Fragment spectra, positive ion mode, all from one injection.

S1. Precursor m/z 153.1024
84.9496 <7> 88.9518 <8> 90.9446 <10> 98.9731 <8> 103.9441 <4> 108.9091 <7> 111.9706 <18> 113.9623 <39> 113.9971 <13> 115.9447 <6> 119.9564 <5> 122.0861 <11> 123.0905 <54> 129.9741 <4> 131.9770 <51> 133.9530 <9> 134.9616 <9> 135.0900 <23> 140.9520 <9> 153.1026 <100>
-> Ion formula probably C8H13N2O+. This scan alone may not settle the call. It comes off at 624 s.

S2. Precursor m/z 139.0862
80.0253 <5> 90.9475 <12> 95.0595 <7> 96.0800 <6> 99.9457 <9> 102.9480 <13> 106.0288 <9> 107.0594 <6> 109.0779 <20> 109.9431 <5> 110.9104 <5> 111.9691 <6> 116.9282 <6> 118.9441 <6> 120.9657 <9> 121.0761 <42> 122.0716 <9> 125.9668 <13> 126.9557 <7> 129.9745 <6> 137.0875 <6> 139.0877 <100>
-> Ion formula probably C7H11N2O+. It comes off at 625 s.

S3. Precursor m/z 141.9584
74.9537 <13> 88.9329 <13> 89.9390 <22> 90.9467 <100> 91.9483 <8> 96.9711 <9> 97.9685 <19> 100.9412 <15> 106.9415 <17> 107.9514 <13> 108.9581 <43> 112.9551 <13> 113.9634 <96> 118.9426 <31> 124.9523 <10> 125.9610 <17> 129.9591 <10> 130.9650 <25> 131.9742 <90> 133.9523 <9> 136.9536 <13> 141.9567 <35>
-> Likely inorganic or metal-containing ion. Estimated probability 0.80. It comes off at 617 s.

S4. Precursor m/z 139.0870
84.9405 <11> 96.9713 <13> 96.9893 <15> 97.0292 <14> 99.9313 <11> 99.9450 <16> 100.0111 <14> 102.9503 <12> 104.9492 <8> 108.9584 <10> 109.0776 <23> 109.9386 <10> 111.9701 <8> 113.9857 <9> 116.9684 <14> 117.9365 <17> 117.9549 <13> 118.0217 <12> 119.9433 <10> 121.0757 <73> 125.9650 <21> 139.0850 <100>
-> C7H11N2O+; most likely C7H10N2O as [M+H]+. No structure assigned. It comes off at 623 s.

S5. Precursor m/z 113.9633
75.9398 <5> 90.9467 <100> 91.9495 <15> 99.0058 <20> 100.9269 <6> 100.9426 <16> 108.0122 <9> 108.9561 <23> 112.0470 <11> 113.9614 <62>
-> Likely inorganic or metal-containing ion. Estimated probability 0.80. It comes off at 637 s.

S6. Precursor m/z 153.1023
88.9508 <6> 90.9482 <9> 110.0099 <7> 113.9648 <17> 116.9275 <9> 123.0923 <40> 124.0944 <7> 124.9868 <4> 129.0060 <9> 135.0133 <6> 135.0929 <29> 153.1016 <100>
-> Composition C8H13N2O+; not identified further. This scan alone may not settle the call. It comes off at 635 s.

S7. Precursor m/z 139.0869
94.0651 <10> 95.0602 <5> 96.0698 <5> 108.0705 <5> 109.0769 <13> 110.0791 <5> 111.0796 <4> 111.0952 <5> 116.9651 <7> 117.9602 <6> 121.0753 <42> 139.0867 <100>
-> C7H11N2O+; most likely C7H10N2O as [M+H]+. No structure assigned. Estimated probability 0.89. It comes off at 639 s.
Structure candidates for C7H10N2O [M+H]+, most likely first: 2-(3-methylpyrazin-2-yl)ethanol, Cc1nccnc1CCO: 0.15; 2-(6-methylpyrazin-2-yl)ethanol, Cc1cncc(CCO)n1: 0.15; 2-(5-methylpyrazin-2-yl)ethanol, Cc1cnc(CCO)cn1: 0.05; 3-(2-methyl-1H-imidazol-5-yl)prop-2-en-1-ol, Cc1ncc(C=CCO)[nH]1: 0.03; something else: 0.62
Annotated peaks: 139.0867: C7H11N2O+ precursor; 121.0753: C7H9N2+ loss of H2O; 109.0769: C6H9N2+ loss of CH2O; 95.0602: C5H7N2+ loss of C2H4O; 94.0651: C6H8N+ loss of CH3NO

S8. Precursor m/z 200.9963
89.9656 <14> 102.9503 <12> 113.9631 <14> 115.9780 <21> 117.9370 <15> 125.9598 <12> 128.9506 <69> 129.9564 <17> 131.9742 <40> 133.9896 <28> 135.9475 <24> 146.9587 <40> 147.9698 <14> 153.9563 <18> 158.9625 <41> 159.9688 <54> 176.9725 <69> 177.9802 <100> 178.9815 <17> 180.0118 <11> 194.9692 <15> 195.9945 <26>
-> Likely inorganic or metal-containing ion. Estimated probability 0.80. It comes off at 616 s.

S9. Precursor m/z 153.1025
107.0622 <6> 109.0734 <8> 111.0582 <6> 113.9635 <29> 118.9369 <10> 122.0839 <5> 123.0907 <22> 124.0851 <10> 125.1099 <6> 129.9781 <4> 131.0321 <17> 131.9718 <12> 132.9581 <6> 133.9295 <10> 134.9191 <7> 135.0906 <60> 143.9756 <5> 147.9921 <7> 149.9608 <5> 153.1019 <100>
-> C8H13N2O+; most likely C8H12N2O as [M+H]+. No structure assigned. It comes off at 625 s.

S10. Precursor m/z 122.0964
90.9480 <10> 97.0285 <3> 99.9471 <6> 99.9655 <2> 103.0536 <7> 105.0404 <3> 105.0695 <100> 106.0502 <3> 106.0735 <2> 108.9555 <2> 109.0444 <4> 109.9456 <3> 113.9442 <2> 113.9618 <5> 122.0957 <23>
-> Composition C8H12N+; not identified further. Likely class: Benzene and substituted derivatives. This scan alone may not settle the call. Estimated probability 0.96. It comes off at 621 s.
Annotated peaks: 122.0957: C8H12N+ precursor; 105.0695: C8H9+ loss of NH3

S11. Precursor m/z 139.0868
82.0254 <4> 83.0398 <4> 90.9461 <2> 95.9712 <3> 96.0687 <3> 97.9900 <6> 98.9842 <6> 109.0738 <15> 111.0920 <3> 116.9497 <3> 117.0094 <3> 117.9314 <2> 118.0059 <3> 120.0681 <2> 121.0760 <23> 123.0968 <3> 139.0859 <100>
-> C7H11N2O+; most likely C7H10N2O as [M+H]+. No structure assigned. It comes off at 637 s.

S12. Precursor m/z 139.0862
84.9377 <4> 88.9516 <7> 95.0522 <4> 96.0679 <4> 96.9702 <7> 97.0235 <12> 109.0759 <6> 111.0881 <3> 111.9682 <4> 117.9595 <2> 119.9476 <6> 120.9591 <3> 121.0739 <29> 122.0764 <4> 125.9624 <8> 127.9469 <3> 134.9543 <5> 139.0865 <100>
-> Composition C7H11N2O+; not identified further. This scan alone may not settle the call. It comes off at 624 s.

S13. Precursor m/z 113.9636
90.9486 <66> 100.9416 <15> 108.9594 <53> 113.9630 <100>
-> Likely inorganic or metal-containing ion. Estimated probability 0.80. It comes off at 638 s.

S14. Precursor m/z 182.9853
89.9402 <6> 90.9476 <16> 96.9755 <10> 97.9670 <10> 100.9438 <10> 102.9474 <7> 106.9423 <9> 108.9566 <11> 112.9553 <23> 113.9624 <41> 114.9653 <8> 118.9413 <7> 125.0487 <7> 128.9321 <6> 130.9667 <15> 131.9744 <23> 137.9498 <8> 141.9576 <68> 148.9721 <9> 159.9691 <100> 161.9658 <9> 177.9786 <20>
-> Likely inorganic or metal-containing ion. Estimated probability 0.80. It comes off at 646 s.

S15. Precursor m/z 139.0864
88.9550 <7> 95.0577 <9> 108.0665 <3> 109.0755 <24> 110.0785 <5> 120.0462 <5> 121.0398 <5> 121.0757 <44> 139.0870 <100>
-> Ion formula probably C7H11N2O+. Estimated probability 0.73. It comes off at 640 s.
Annotated peaks: 139.0870: C7H11N2O+ precursor; 121.0757: C7H9N2+ loss of H2O; 109.0755: C6H9N2+ loss of CH2O

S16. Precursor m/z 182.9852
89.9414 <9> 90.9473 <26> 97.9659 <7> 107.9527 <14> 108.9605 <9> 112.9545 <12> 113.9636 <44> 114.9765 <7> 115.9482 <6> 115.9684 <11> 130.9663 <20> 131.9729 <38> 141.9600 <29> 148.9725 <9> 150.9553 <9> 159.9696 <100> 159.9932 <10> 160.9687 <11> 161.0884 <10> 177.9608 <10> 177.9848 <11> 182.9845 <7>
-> Likely inorganic or metal-containing ion. This scan alone may not settle the call. Estimated probability 0.78. It comes off at 645 s.

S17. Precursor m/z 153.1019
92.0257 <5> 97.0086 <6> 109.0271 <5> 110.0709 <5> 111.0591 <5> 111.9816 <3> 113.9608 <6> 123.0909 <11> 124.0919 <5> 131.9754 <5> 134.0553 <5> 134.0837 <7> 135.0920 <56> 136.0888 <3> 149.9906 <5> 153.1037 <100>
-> C8H13N2O+; most likely C8H12N2O as [M+H]+. No structure assigned. Estimated probability 0.73. It comes off at 633 s.
Structure candidates for C8H12N2O [M+H]+, most likely first: 3-(cyclopropylmethyl)-1,2-dihydropyrazole-3-carbaldehyde, O=CC1(CC2CC2)C=CNN1: 0.17; (2-amino-4,5-dimethyl-3-pyridinyl)methanol, Cc1cnc(N)c(CO)c1C: 0.05; something else: 0.78
Annotated peaks: 153.1037: C8H13N2O+ precursor; 135.0920: C8H11N2+ loss of H2O; 123.0909: C7H11N2+ loss of CH2O

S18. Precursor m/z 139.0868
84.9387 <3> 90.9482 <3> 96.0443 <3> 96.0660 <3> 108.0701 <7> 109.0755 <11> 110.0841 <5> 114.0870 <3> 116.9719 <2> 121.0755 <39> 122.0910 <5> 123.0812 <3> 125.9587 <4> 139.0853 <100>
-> C7H11N2O+; most likely C7H10N2O as [M+H]+. No structure assigned. This scan alone may not settle the call. Estimated probability 0.80. It comes off at 641 s.
Annotated peaks: 139.0853: C7H11N2O+ precursor; 121.0755: C7H9N2+ loss of H2O; 109.0755: C6H9N2+ loss of CH2O; 96.0443: C5H6NO+ loss of C2H5N

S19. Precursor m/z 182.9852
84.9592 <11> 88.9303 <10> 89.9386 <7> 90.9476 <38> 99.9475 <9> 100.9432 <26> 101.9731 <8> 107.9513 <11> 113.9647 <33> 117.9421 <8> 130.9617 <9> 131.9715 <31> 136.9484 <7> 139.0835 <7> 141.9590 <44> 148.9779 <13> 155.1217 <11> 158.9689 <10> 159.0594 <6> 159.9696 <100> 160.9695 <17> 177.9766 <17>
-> Likely inorganic or metal-containing ion. Estimated probability 0.80. It comes off at 645 s.

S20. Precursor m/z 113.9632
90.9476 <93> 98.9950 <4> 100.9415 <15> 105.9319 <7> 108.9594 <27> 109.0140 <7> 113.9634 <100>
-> Likely inorganic or metal-containing ion. Estimated probability 0.80. It comes off at 636 s.

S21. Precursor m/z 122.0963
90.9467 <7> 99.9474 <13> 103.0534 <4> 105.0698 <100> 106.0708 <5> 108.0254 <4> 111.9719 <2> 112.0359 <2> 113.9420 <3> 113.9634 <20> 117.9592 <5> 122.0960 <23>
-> Composition C8H12N+; not identified further. Likely class: Benzene and substituted derivatives. This scan alone may not settle the call. Estimated probability 0.96. It comes off at 622 s.
Annotated peaks: 122.0960: C8H12N+ precursor; 105.0698: C8H9+ loss of NH3

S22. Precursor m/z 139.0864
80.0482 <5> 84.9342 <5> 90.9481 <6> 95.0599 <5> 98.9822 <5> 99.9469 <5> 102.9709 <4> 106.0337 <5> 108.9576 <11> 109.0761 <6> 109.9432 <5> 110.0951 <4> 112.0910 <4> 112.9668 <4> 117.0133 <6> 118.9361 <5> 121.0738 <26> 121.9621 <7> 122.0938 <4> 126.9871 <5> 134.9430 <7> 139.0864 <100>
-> Ion formula probably C7H11N2O+. It comes off at 624 s.

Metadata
Species: Klebsiella pneumoniae
Mass spectrometer: maXis 4G
Run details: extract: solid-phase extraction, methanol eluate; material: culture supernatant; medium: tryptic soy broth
Project: AMG Bloom Attack
MassIVE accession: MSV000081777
